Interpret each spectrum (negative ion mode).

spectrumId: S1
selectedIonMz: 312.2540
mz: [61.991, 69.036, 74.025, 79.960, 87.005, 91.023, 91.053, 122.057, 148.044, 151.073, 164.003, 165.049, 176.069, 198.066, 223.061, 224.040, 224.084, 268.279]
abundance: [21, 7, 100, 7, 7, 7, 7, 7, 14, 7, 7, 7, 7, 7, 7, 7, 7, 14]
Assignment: Main product ions: 74.025 C2H4NO2-, 69.036 C4H5O-. Best ion formula, uncertain: C18H34NO3-. Estimated probability 0.86. RT = 2.2 min

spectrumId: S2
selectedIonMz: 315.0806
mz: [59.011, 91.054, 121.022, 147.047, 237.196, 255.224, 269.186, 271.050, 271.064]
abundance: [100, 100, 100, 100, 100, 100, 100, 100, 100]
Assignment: The ion is C16H15N2O3S-. Another ion of the same compound would help confirm this. Some main peaks are unassigned, so the spectrum may be mixed. RT = 2.2 min

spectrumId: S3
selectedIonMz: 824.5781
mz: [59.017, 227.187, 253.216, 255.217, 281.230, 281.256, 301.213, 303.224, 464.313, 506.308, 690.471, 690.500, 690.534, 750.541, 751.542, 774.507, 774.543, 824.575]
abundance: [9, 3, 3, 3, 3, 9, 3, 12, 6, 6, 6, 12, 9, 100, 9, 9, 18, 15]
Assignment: Main product ions: 774.543 C45H77NO7P-, 750.541 C43H77NO7P-, 464.313 C23H47NO6P-. Best ion formula, uncertain: C46H83NO9P-. Estimated probability 0.88. RT = 2.3 min

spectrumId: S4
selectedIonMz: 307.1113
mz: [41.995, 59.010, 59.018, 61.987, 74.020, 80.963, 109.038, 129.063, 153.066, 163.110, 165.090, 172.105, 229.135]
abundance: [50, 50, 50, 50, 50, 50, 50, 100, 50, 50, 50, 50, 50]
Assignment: The ion is C15H19N2O3S-. Another ion of the same compound would help confirm this. RT = 2.3 min

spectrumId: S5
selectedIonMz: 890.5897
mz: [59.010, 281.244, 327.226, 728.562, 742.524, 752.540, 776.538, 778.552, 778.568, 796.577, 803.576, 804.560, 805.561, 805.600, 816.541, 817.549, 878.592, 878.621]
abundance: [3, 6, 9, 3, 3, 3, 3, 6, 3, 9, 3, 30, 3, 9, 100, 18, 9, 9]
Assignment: The ion is C50H85NO10P-. RT = 2.3 min

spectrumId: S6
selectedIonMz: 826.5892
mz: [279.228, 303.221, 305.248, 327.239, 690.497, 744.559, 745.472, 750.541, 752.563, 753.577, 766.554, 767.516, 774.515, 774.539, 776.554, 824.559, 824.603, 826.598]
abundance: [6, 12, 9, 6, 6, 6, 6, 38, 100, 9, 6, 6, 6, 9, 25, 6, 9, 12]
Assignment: No confident formula. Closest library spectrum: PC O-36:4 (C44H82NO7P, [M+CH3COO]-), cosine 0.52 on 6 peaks; too weak to name it. RT = 2.3 min

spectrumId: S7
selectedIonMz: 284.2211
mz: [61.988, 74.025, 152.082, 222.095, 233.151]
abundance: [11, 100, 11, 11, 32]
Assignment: Best ion formula, uncertain: C16H30NO3-. Estimated probability 0.83. The spectrum may be mixed. RT = 2.3 min

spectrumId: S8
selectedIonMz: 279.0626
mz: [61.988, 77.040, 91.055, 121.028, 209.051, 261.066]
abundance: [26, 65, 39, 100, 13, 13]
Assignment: Fragments with one fitting formula: 77.040 C6H5-. No confident formula. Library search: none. The spectrum may be mixed. RT = 2.1 min

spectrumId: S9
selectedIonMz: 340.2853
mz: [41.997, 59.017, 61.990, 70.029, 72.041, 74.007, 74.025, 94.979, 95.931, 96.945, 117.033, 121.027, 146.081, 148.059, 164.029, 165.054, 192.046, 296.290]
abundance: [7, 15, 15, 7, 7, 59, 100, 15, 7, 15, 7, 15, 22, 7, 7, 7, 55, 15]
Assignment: Best ion formula, uncertain: C20H38NO3-. This scan alone may not settle the call. Some main peaks are unassigned, so the spectrum may be mixed. RT = 2.2 min

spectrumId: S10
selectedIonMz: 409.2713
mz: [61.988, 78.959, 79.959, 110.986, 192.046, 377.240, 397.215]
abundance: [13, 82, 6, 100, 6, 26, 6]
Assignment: Ranked ion formulas (unconfirmed): C20H42O6P- 0.40. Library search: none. RT = 2.2 min

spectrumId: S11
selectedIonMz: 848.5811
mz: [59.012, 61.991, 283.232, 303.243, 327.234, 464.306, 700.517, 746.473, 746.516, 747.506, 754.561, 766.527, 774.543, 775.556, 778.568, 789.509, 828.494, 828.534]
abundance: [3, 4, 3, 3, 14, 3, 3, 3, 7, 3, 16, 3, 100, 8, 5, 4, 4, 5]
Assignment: Best ion formula, uncertain: C48H83NO9P-. This scan alone may not settle the call. Estimated probability 0.82. RT = 2.3 min

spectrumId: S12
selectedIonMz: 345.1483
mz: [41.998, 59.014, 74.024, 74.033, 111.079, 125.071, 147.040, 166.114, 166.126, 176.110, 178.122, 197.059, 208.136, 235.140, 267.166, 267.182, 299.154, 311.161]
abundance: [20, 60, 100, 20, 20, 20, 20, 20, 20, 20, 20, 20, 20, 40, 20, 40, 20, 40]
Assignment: Neutral losses: H2S to 311.161. Fragments with one fitting formula: 74.024 C2H4NO2-, 59.014 C2H3O2-. Commonly read as 74.024 (glycinate), though other structures fit. Ranked ion formulas (unconfirmed): C15H25N2O5S- 0.17. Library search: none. RT = 2.3 min

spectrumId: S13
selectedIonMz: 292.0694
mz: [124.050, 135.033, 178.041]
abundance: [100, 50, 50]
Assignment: Best ion formula, uncertain: C10H15ClN3O5-. Another ion of the same compound would help confirm this. Estimated probability 0.77. RT = 2.3 min

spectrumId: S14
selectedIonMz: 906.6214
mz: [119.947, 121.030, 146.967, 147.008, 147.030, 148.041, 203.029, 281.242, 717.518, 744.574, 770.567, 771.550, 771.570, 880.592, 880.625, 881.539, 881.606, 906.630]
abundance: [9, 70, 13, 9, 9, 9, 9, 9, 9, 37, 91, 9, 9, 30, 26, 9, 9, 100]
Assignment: Neutral losses: C6H10O5 to 744.574. Tentatively the lipid PC 42:6 (C50H88NO8P, [M+HCOO]-). This scan alone may not settle the call. Estimated probability 0.54. RT = 2.1 min

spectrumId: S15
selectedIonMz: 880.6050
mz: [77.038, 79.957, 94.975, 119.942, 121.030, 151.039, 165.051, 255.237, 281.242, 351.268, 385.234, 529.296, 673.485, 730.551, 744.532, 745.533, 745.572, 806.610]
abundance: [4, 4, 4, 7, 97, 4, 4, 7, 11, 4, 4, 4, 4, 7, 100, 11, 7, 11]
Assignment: Neutral losses: C2H2O3 to 806.610. Fragments: 744.532 C44H75NO6P-, 121.030 C7H5O2-. Tentatively the lipid PC 40:5 (C48H86NO8P, [M+HCOO]-). Estimated probability 0.55. RT = 2.1 min

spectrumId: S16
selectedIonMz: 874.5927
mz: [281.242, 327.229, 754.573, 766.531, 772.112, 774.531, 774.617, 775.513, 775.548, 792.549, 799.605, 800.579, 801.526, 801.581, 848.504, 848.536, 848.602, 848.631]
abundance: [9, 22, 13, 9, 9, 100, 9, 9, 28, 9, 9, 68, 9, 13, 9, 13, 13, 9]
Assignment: Best ion formula, uncertain: C50H85NO9P-. This scan alone may not settle the call. RT = 2.3 min

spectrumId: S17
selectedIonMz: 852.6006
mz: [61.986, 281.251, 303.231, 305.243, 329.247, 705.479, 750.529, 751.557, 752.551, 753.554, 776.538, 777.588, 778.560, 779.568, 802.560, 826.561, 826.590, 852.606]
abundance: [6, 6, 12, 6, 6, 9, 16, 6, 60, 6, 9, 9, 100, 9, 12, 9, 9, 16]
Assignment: Best ion formula, uncertain: C48H85NO9P-. What was isolated is the M+2 isotope of that ion. RT = 2.3 min

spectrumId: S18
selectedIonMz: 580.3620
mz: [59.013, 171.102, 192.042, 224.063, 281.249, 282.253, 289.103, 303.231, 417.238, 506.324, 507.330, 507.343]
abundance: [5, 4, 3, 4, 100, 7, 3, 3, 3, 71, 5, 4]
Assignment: Fragment formulas: 506.324 C25H49NO7P-, 281.249 C18H33O2-, 59.013 C2H3O2-. Tentatively the lipid LPC 18:1 (C26H52NO7P, [M+CH3COO]-). Estimated probability 0.57. RT = 2.2 min

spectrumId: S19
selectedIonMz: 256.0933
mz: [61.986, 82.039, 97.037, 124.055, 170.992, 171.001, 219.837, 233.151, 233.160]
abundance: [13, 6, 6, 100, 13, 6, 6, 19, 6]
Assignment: Best ion formula, uncertain: C10H14N3O5-. Some main peaks are unassigned, so the spectrum may be mixed. RT = 2.3 min

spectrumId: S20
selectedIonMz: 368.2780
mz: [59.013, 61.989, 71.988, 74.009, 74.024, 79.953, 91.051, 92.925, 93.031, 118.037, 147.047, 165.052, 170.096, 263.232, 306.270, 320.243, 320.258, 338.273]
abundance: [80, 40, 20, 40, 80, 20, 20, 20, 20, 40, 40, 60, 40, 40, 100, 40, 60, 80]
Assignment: Best ion formula, uncertain: C21H38NO4-. This scan alone may not settle the call. Some main peaks are unassigned, so the spectrum may be mixed. The spectrum may be mixed. RT = 2.3 min

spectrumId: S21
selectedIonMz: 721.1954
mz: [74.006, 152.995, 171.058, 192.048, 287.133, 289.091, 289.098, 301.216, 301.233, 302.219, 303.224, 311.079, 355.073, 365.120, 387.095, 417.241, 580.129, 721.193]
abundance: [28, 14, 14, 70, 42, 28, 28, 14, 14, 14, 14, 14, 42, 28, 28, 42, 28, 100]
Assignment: Best ion formula, uncertain: C30H34BrN12O5-. This scan alone may not settle the call. Estimated probability 0.84. The spectrum may be mixed. RT = 2.2 min.
Candidates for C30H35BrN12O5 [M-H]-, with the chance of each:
  18% Brostallicin, C=C(Br)C(=O)Nc1cc(C(=O)Nc2cc(C(=O)Nc3cc(C(=O)Nc4cc(C(=O)NCCNC(=N)N)n(C)c4)n(C)c3)n(C)c2)n(C)c1
  82% none of these

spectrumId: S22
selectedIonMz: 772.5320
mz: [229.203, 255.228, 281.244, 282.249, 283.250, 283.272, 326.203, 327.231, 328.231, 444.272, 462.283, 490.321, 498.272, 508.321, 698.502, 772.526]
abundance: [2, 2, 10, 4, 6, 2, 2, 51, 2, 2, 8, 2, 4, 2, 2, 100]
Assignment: Tentatively the lipid PE O-40:8 (C45H76NO7P, [M-H]-). This scan alone may not settle the call. Estimated probability 0.69. RT = 2.3 min

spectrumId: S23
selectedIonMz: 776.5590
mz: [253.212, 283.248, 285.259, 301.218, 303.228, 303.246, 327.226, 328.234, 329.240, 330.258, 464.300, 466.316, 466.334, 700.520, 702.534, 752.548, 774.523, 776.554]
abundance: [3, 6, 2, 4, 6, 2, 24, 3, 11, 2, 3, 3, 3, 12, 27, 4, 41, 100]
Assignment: Best ion formula, uncertain: C45H79NO7P-. This spectrum alone may not be enough to confirm it. RT = 2.3 min

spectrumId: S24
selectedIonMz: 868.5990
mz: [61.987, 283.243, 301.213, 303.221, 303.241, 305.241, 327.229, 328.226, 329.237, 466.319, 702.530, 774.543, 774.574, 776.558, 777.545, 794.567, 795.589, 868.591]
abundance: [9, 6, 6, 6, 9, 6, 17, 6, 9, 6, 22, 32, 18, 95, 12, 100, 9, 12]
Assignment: Tentatively the lipid PC 38:4 (C46H84NO8P, [M+CH3COO]-). This scan alone may not settle the call. Estimated probability 0.69. RT = 2.3 min

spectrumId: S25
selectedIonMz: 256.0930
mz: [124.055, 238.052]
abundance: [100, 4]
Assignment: Best ion formula, uncertain: C10H14N3O5-. This scan alone may not settle the call. Some main peaks are unassigned, so the spectrum may be mixed. RT = 2.3 min

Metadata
Source: Homo sapiens
Instrument: ABI Sciex 6600 TripleTOF
Material: Cultured cells
Genotype: wild type
Strain: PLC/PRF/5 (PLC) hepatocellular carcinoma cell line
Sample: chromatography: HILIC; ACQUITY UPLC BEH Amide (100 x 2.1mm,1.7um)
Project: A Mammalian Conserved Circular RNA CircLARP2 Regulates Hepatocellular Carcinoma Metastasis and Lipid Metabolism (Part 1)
